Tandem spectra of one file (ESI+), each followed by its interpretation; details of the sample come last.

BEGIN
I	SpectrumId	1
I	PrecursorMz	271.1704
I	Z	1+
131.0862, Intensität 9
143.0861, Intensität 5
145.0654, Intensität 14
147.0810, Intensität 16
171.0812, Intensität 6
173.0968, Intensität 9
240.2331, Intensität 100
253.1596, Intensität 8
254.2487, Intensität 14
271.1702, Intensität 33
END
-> The ion is C18H23O2+. Much of the strong signal is not assigned to this ion. It comes off at 5.9 min.

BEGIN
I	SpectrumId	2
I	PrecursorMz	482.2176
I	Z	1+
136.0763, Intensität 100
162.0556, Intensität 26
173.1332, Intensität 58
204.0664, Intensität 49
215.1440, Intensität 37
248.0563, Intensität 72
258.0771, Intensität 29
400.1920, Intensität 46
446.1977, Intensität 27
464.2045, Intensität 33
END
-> Losses from the precursor: 2 H2O to 446.1977. Candidate ion formulas, none certain: C27H32NO7+, score 0.54; C25H33NNaO7+, score 0.15. Assuming C27H32NO7+: peaks explained: 446.1977 C27H28NO5+, 400.1920 C26H26NO3+, 258.0771 C14H12NO4+, 248.0563 C12H10NO5+, 215.1440 C15H19O+, 204.0664 C11H10NO3+, 173.1332 C13H17+, 162.0556 C9H8NO2+, 136.0763 C8H10NO+. It comes off at 6.0 min.

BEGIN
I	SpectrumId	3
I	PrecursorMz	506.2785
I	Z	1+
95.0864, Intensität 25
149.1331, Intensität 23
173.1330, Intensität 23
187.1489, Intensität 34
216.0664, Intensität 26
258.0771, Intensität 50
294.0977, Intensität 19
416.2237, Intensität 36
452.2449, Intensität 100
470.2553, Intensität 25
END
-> Low-mass fragments fit 173.1330 C13H17+, 149.1331 C11H17+, 95.0864 C7H11+. Candidate ion formulas, none certain: C27H40NO8+, score 0.20. It comes off at 6.0 min.

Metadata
Species: Epicoccum nigrum
MS platform: Q Exactive
Preparation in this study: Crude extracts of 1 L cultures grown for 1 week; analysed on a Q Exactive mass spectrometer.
Sample metadata: strain: cf0051; material: crude extract of culture; time: 1 week; setting: dark
Study: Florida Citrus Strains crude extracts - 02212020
Tags: citrus
